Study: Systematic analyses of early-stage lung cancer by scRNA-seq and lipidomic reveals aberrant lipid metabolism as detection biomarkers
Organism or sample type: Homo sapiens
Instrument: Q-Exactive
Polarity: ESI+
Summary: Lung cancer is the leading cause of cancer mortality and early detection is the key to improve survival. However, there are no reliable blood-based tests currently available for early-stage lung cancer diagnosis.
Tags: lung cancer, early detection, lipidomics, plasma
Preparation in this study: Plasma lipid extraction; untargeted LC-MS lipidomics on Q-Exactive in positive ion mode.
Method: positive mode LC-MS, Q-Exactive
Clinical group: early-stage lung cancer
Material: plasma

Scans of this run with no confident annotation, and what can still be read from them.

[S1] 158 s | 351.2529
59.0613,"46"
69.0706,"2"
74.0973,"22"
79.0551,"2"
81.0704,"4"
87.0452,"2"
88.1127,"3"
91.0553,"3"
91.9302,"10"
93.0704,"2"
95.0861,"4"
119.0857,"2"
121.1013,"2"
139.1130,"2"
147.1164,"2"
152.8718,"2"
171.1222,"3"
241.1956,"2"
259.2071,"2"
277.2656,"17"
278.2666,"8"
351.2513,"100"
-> Low-mass fragments fit 95.0861 C7H11+, 91.0553 C7H7+, 88.1127 C5H14N+, 81.0704 C6H9+, 74.0973 C4H12N+, 59.0613 C2H7N2+.

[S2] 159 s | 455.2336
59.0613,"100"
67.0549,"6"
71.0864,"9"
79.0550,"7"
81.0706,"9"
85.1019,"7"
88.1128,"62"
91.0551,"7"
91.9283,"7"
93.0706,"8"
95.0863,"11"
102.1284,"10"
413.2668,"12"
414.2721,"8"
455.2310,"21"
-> Tentative formulas, best first: C29H31N2O3+ (83% of fragment height). Low-mass fragments fit 102.1284 C6H16N+, 95.0863 C7H11+, 93.0706 C7H9+, 91.0551 C7H7+, 88.1128 C5H14N+, 85.1019 C6H13+, 81.0706 C6H9+, 79.0550 C6H7+, 71.0864 C5H11+, 67.0549 C5H7+, 59.0613 C2H7N2+.

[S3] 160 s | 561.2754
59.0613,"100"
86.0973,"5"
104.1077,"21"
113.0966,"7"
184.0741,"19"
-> Low-mass fragments fit 104.1077 C5H14NO+, 59.0613 C2H7N2+. Commonly read as 104.1077 (choline), though other structures fit.

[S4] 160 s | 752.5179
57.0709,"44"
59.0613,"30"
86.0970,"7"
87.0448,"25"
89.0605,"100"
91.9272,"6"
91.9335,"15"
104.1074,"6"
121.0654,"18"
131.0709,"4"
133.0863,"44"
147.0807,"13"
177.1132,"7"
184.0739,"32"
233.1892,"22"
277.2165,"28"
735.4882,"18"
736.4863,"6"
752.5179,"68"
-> Tentative formulas, best first: C39H70N5O9+ (87% of fragment height). Low-mass fragments fit 104.1074 C5H14NO+, 89.0605 C4H9O2+, 87.0448 C4H7O2+, 86.0970 C5H12N+, 59.0613 C2H7N2+, 57.0709 C4H9+. Commonly read as 89.0605 (polyethylene glycol unit), though other structures fit.

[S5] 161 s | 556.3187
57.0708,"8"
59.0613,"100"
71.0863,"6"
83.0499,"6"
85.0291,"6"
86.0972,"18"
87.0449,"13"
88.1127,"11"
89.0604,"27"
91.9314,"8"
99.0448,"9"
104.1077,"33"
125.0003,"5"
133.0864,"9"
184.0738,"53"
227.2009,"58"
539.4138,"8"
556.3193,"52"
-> Low-mass fragments fit 104.1077 C5H14NO+, 89.0604 C4H9O2+, 88.1127 C5H14N+, 87.0449 C4H7O2+, 86.0972 C5H12N+, 85.0291 C4H5O2+, 71.0863 C5H11+, 59.0613 C2H7N2+, 57.0708 C4H9+. Commonly read as 104.1077 (choline), 89.0604 (polyethylene glycol unit), though other structures fit.

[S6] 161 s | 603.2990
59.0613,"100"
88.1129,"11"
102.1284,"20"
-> Low-mass fragments fit 102.1284 C6H16N+, 88.1129 C5H14N+, 59.0613 C2H7N2+.

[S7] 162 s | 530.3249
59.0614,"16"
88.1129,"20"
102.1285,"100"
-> Low-mass fragments fit 102.1285 C6H16N+, 88.1129 C5H14N+, 59.0614 C2H7N2+.

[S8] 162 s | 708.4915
57.0708,"43" <C4H9+>
59.0614,"44"
73.0293,"5" <C3H5O2+>
87.0447,"26" <C4H7O2+>
88.1128,"6"
89.0605,"100" <C4H9O2+>
91.9285,"12"
91.9346,"6"
121.0651,"21" <C8H9O+>
133.0863,"47" <C6H13O3+>
147.0807,"6" <C10H11O+>
165.0919,"6" <C10H13O2+>
177.1124,"11" <C8H17O4+>
233.1904,"26" <C16H25O+>
277.2167,"27" <C18H29O2+>
567.1799,"5"
691.4650,"31" <C36H67O12+ loss of NH3>
692.4635,"6" <C35H66NO12+ loss of CH4>
708.4907,"67" <C36H70NO12+ precursor>
-> Tentative composition C36H70NO12+. Estimated probability 0.61.
Ranked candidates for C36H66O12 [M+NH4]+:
- Octoxynol-11, CC(C)(C)CC(C)(C)c1ccc(OCCOCCOCCOCCOCCOCCOCCOCCOCCOCCOCCO)cc1 (44%)
- CCCCCCCCc1ccc(OCCOCCOCCOCCOCCOCCOCCOCCOCCOCCOCCO)cc1 (4%)
- not listed (52%)

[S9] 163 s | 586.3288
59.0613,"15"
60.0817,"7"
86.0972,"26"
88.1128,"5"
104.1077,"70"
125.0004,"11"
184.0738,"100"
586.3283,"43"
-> Tentative formulas, best first: C25H53N3O8PS+ (89% of fragment height). Low-mass fragments fit 104.1077 C5H14NO+, 88.1128 C5H14N+, 86.0972 C5H12N+, 60.0817 C3H10N+, 59.0613 C2H7N2+. Commonly read as 104.1077 (choline), though other structures fit.

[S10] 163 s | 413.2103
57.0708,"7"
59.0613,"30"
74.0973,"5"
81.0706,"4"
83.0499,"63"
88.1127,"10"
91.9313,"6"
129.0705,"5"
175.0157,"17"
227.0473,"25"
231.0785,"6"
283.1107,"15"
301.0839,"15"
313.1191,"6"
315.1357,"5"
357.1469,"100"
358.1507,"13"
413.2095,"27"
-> Low-mass fragments fit 129.0705 C10H9+, 88.1127 C5H14N+, 59.0613 C2H7N2+, 57.0708 C4H9+.

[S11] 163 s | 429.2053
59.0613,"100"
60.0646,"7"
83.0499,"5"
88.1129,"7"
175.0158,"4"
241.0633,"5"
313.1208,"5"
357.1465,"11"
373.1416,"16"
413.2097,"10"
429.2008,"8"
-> Tentative formulas, best first: C19H30N6NaO2S+ (86% of fragment height). Low-mass fragments fit 88.1129 C5H14N+, 59.0613 C2H7N2+.

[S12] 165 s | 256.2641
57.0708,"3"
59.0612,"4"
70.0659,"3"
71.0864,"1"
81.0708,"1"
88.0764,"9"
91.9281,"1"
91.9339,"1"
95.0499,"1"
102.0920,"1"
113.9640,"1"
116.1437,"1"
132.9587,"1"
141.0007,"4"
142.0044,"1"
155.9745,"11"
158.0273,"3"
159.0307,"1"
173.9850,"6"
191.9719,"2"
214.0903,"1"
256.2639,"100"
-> Tentative composition C16H34NO+.

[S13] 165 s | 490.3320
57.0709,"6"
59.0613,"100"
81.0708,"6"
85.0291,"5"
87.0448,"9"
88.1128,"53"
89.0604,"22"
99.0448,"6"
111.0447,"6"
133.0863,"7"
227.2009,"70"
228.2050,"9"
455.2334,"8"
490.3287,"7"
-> Low-mass fragments fit 89.0604 C4H9O2+, 88.1128 C5H14N+, 87.0448 C4H7O2+, 85.0291 C4H5O2+, 81.0708 C6H9+, 59.0613 C2H7N2+, 57.0709 C4H9+. Commonly read as 89.0604 (polyethylene glycol unit), though other structures fit.

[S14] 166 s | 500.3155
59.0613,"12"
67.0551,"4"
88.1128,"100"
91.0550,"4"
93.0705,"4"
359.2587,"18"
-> Low-mass fragments fit 88.1128 C5H14N+, 59.0613 C2H7N2+.

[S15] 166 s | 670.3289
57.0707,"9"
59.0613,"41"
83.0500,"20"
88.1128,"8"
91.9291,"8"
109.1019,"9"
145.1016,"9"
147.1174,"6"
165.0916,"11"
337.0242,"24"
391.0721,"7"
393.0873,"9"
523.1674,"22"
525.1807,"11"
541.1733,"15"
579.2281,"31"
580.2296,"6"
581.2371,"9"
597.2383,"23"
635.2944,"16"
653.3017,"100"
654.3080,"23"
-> Tentative formulas, best first: C35H41FN9O4+ (97% of fragment height). Assuming C35H41FN9O4+: peaks explained: 653.3017 C35H38FN8O4+, 635.2944 C35H36FN8O3+, 597.2383 C31H30FN8O4+, 581.2371 C32H30FN6O4+, 541.1733 C27H22FN8O4+, 525.1807 C27H22FN8O3+, 147.1174 C11H15+, 145.1016 C11H13+, 109.1019 C8H13+, 88.1128 C5H14N+, 83.0500 C5H7O+, 59.0613 C2H7N2+, 57.0707 C4H9+. Mass differences fit H2O + NH3 to 635.2944.
